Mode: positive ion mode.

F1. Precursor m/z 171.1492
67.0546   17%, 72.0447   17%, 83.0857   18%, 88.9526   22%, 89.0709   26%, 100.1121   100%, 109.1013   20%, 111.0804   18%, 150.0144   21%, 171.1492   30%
C9H19N2O+; most likely C9H18N2O as [M+H]+. No structure assigned. (p = 0.83). tR 246 s.
Peak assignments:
67.0546: C5H7+
72.0447: C3H6NO+ loss of C6H13N
83.0857: C6H11+ loss of C3H8N2O
89.0709: C3H9N2O+ loss of C6H10
100.1121: C6H14N+ loss of C3H5NO
109.1013: C8H13+ loss of CH6N2O
111.0804: C7H11O+ loss of C2H8N2
171.1492: C9H19N2O+ (precursor)

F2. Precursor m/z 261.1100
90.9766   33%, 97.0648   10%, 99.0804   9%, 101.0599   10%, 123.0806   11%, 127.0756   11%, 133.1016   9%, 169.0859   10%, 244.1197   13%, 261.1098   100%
C13H18NaO4+; most likely C13H18O4 as [M+Na]+. No structure assigned. Class: Benzene and substituted derivatives. Another ion of the same compound would help confirm this. (p = 0.84). tR 246 s.
Peak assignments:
97.0648: C6H9O+
99.0804: C6H11O+
101.0599: C5H9O2+
123.0806: C8H11O+
127.0756: C7H11O2+
133.1016: C10H13+
169.0859: C9H13O3+ loss of C4H5NaO
261.1098: C13H18NaO4+ (precursor)

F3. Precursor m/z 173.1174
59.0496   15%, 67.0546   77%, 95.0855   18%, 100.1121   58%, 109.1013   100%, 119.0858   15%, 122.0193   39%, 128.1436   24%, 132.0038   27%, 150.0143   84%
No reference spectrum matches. Formula: undetermined. Neutral losses: 3 H2O to 119.0858, CH2O2 + H2O to 109.1013. By mass alone: 109.1013 C8H13+, 100.1121 C6H14N+, 95.0855 C7H11+, 67.0546 C5H7+, 59.0496 C3H7O+. tR 247 s.

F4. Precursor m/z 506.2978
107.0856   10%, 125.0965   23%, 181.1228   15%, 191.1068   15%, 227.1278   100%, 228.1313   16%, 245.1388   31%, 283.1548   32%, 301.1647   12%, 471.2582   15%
C24H44NO10+; most likely C24H40O10 as [M+NH4]+. No structure assigned. (p = 0.83). tR 247 s.
Peak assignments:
107.0856: C8H11+
125.0965: C8H13O+
181.1228: C11H17O2+
191.1068: C12H15O2+
227.1278: C12H19O4+
245.1388: C12H21O5+
283.1548: C15H23O5+
301.1647: C15H25O6+
471.2582: C24H39O9+ loss of H2O + NH3

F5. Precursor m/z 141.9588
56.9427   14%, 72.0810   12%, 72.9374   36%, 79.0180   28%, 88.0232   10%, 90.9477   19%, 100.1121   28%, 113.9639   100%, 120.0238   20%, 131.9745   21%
Reads as iron adduct ion (FeC3H4NO2+). (p = 0.97). tR 247 s.

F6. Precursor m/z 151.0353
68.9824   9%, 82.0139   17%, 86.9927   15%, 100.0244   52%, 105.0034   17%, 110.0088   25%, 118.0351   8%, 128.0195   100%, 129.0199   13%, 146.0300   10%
Reads as magnesium adduct ion (MgC5H7N2O2+). (p = 0.79). tR 247 s.

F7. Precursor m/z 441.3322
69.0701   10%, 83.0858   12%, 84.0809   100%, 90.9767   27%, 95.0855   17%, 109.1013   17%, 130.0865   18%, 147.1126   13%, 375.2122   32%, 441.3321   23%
Tentative composition C24H45N2O5+. Another ion of the same compound would help confirm this. (p = 0.58). tR 248 s.
Peak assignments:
69.0701: C5H9+
83.0858: C6H11+
84.0809: C5H10N+
95.0855: C7H11+
109.1013: C8H13+
130.0865: C6H12NO2+
147.1126: C6H15N2O2+
441.3321: C24H45N2O5+ (precursor)

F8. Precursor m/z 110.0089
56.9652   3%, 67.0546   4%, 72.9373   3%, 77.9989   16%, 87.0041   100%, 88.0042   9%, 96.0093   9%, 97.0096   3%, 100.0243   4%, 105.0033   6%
Reads as magnesium adduct ion (MgC3H4NO2+). (p = 0.94). tR 248 s.
